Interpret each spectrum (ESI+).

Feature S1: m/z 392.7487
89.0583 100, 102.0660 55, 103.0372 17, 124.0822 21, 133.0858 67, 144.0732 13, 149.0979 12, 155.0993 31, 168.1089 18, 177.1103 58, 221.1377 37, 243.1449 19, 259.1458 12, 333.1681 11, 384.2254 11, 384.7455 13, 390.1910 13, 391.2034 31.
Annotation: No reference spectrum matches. Formula: undetermined. Fragments with one fitting formula: 133.0858 C6H13O3+, 102.0660 C3H8N3O+. Possible markers: 133.0858 (polyethylene glycol unit). tR 3.1 min.

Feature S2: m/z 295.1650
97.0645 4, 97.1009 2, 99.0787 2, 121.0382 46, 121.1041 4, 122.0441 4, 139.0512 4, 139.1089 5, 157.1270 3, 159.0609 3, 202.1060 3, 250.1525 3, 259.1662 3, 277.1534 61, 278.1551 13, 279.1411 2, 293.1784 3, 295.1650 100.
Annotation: C15H23N2O4+; most likely C15H22N2O4 as [M+H]+. No structure assigned. This scan alone may not settle the call. tR 3.0 min.
Peak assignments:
97.0645 C6H9O+
202.1060 C9H16NO4+ (loss of C6H7N)
277.1534 C15H21N2O3+ (loss of H2O)
295.1650 C15H23N2O4+ (precursor)

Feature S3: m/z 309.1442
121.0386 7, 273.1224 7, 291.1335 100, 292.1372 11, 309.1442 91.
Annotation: C15H21N2O5+; most likely C15H20N2O5 as [M+H]+. No structure assigned. tR 3.1 min.
Peak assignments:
121.0386 C6H5N2O+
273.1224 C15H17N2O3+ (loss of 2 H2O)
291.1335 C15H19N2O4+ (loss of H2O)
309.1442 C15H21N2O5+ (precursor)

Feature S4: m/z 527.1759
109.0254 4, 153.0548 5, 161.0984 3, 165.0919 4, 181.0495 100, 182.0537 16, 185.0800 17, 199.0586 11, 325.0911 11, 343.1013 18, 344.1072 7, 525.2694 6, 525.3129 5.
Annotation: Tentatively COc1cc(C(=O)OCC2OC(Oc3cc(OC)c(OC)c(OC)c3)C(O)C(O)C2O)cc(OC)c1O or a related isomer (C24H30O13, [M+H]+). tR 3.1 min.
Chance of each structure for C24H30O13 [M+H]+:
COc1cc(C(=O)OCC2OC(Oc3cc(OC)c(OC)c(OC)c3)C(O)C(O)C2O)cc(OC)c1O, p=12%
COc1cc(OC)c(OC2OC(COC(=O)c3cc(OC)c(O)c(OC)c3)C(O)C(O)C2O)c(OC)c1 (in silico), p=4%
not listed, p=84%
Peak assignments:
153.0548 C8H9O3+
181.0495 C9H9O4+
185.0800 C9H13O4+
325.0911 C15H17O8+
343.1013 C15H19O9+

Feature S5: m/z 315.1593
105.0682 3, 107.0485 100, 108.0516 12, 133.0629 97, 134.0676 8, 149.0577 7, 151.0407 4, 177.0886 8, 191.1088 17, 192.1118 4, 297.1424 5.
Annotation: The ion is C19H23O4+. This scan alone may not settle the call. Much of the strong signal is not assigned to this ion. tR 3.1 min.

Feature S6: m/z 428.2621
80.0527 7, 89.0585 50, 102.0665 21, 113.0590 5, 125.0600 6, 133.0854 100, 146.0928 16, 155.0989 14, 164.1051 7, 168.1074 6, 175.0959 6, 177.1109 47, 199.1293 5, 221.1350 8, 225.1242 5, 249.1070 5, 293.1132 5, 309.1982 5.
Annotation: Tentative composition C22H38NO7+. This scan alone may not settle the call. tR 3.2 min.
Peak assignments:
113.0590 C6H9O2+
125.0600 C7H9O2+
133.0854 C6H13O3+
175.0959 C8H15O4+
177.1109 C8H17O4+

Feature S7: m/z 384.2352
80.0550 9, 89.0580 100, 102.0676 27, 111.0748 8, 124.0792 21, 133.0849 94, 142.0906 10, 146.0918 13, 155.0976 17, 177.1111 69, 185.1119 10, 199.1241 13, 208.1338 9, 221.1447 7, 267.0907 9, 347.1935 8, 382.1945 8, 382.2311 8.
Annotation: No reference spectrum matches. Formula: undetermined. Fragments with one fitting formula: 146.0918 C5H12N3O2+. tR 3.1 min.

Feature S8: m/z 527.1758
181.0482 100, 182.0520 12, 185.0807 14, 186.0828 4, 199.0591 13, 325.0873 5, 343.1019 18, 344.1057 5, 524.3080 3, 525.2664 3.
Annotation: Tentatively COc1cc(C(=O)OCC2OC(Oc3cc(OC)c(OC)c(OC)c3)C(O)C(O)C2O)cc(OC)c1O or a related isomer (C24H30O13, [M+H]+). This scan alone may not settle the call. tR 3.1 min.
Peak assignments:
181.0482 C9H9O4+
185.0807 C9H13O4+
199.0591 C9H11O5+
343.1019 C15H19O9+

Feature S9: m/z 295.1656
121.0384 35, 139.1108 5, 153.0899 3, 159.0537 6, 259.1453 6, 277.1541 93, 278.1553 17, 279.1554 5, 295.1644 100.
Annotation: C15H23N2O4+; most likely C15H22N2O4 as [M+H]+. No structure assigned. This scan alone may not settle the call. tR 3.2 min.
Peak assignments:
121.0384 C6H5N2O+
139.1108 C9H15O+
277.1541 C15H21N2O3+ (loss of H2O)
295.1644 C15H23N2O4+ (precursor)

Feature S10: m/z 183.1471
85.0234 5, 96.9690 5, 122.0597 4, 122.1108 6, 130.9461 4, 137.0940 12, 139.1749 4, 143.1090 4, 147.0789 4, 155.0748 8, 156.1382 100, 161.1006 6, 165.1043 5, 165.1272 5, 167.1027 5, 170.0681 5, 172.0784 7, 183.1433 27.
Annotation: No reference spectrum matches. Formula: undetermined. tR 3.0 min.

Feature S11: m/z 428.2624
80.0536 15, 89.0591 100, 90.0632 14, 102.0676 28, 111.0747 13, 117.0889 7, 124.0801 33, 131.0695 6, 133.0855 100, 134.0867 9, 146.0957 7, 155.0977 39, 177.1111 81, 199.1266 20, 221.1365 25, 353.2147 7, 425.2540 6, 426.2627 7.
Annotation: Tentative composition C22H38NO7+. This scan alone may not settle the call. tR 3.2 min.
Peak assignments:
89.0591 C4H9O2+
131.0695 C6H11O3+
133.0855 C6H13O3+
146.0957 C10H12N+
177.1111 C8H17O4+

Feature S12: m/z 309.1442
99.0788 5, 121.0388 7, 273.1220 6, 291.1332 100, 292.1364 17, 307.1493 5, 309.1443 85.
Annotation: C15H21N2O5+; most likely C15H20N2O5 as [M+H]+. No structure assigned. tR 3.0 min.
Peak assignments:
121.0388 C6H5N2O+
273.1220 C15H17N2O3+ (loss of 2 H2O)
291.1332 C15H19N2O4+ (loss of H2O)
309.1443 C15H21N2O5+ (precursor)

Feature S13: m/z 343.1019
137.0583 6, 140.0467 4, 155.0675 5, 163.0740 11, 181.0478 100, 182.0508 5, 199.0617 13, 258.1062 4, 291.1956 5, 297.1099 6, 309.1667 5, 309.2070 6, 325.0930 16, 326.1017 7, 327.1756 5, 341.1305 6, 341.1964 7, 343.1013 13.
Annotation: The ion is C15H19O9+. This scan alone may not settle the call. tR 3.1 min.

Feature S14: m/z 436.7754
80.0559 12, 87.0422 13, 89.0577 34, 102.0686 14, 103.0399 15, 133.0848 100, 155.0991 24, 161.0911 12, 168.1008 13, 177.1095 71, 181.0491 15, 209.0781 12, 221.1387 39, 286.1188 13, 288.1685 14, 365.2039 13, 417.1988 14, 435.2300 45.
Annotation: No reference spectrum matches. Formula: undetermined. Fragments with one fitting formula: 161.0911 C6H13N2O3+. tR 3.2 min.

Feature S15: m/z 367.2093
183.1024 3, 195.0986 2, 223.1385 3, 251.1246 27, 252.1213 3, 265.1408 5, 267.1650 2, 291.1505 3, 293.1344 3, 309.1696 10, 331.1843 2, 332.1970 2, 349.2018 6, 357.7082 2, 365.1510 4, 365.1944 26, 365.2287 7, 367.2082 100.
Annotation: Tentative composition C18H32NaO6+. tR 3.2 min.

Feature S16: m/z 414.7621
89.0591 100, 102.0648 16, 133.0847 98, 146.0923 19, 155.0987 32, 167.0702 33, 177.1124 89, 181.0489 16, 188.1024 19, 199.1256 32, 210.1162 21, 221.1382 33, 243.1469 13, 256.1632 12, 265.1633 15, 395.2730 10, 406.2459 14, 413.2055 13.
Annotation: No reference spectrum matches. Formula: undetermined. Fragments with one fitting formula: 146.0923 C5H12N3O2+, 89.0591 C4H9O2+. Possible markers: 89.0591 (polyethylene glycol unit). tR 3.1 min.

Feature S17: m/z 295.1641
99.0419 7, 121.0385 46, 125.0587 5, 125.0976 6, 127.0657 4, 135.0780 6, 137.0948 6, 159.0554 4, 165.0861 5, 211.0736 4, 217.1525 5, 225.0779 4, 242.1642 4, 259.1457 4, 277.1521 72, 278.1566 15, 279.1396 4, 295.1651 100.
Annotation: Tentative composition C15H23N2O4+. This scan alone may not settle the call. tR 3.0 min.

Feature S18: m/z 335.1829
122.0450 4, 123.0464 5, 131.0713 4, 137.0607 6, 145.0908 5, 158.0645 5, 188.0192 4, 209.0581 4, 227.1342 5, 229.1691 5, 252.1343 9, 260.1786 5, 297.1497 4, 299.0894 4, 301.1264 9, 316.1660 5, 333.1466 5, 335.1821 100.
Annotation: Tentative composition C17H28NaO5+. This scan alone may not settle the call. tR 3.0 min.

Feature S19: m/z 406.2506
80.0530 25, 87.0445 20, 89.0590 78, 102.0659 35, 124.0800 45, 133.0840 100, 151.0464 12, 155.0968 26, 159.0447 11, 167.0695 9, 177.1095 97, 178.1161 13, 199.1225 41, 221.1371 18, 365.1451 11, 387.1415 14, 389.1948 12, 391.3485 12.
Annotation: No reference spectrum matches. Formula: undetermined. Fragments with one fitting formula: 102.0659 C3H8N3O+, 89.0590 C4H9O2+, 87.0445 C4H7O2+. Possible markers: 89.0590 (polyethylene glycol unit). tR 3.1 min.

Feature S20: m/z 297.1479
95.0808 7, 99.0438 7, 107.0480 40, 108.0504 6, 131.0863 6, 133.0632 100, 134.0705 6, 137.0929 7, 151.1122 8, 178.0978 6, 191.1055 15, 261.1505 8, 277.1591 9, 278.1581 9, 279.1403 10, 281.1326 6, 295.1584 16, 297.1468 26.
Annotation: Tentative composition C19H21O3+. May be an in-source fragment. tR 3.1 min.

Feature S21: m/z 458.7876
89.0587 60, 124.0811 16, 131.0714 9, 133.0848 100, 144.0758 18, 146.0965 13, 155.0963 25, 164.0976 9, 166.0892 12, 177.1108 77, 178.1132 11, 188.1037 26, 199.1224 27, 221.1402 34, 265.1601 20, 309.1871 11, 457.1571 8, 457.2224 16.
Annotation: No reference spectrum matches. Formula: undetermined. Fragments with one fitting formula: 146.0965 C10H12N+, 144.0758 C5H10N3O2+. tR 3.2 min.

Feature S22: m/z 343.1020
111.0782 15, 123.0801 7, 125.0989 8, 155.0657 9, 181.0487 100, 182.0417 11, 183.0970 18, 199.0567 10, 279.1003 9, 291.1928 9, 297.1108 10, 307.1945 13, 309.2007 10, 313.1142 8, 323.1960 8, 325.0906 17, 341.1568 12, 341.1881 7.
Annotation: Tentative composition C15H19O9+. tR 3.2 min.
Peak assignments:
123.0801 C8H11O+
181.0487 C9H9O4+
325.0906 C15H17O8+ (loss of H2O)

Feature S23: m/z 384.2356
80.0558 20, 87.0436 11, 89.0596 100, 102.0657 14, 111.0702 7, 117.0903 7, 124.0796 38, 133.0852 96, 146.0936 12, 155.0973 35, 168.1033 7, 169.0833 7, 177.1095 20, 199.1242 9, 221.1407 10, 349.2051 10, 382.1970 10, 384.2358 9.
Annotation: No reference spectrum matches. Formula: undetermined. Fragments with one fitting formula: 102.0657 C3H8N3O+, 89.0596 C4H9O2+, 87.0436 C4H7O2+. Possible markers: 89.0596 (polyethylene glycol unit). tR 3.0 min.

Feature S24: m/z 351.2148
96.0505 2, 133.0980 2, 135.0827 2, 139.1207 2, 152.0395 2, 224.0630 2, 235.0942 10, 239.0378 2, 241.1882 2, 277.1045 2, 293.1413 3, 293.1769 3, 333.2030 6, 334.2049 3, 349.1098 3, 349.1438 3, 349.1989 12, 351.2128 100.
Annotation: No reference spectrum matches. Formula: undetermined. Mass differences fit H2O to 333.2030. tR 3.2 min.

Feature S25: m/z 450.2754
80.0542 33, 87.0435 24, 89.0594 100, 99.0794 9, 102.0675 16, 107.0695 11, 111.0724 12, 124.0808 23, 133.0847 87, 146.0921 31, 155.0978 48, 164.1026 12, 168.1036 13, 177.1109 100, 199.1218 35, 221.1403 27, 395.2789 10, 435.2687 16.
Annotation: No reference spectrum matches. Formula: undetermined. Fragments with one fitting formula: 146.0921 C5H12N3O2+, 107.0695 C4H11O3+, 89.0594 C4H9O2+, 87.0435 C4H7O2+. Possible markers: 89.0594 (polyethylene glycol unit). tR 3.2 min.
